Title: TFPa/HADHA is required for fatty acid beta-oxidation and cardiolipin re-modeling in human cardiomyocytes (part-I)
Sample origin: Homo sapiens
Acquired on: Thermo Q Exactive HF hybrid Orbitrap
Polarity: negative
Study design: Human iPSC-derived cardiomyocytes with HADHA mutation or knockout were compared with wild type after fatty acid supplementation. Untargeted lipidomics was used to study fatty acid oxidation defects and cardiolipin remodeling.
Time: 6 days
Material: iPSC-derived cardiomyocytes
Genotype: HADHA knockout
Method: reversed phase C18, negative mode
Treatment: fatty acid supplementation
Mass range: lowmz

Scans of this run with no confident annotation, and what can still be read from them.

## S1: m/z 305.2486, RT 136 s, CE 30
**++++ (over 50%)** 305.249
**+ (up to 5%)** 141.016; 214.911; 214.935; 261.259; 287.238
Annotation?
Ion C20H33O2-, likely [M-H]- of C20H34O2; structure open. Class: Fatty Acyls.
Fragment ions: 305.249: C20H33O2- precursor; 287.238: C20H31O- loss of H2O; 261.259: C19H33- loss of CO2

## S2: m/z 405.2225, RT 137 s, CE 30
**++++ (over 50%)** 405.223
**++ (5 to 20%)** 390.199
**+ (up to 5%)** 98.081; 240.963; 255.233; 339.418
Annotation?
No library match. Formula candidates: C22H33N2O3S- (score 0.48, explains 65%).

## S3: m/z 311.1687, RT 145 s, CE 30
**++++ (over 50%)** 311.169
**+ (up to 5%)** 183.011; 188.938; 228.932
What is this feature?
Ion formula probably C17H27O3S-.
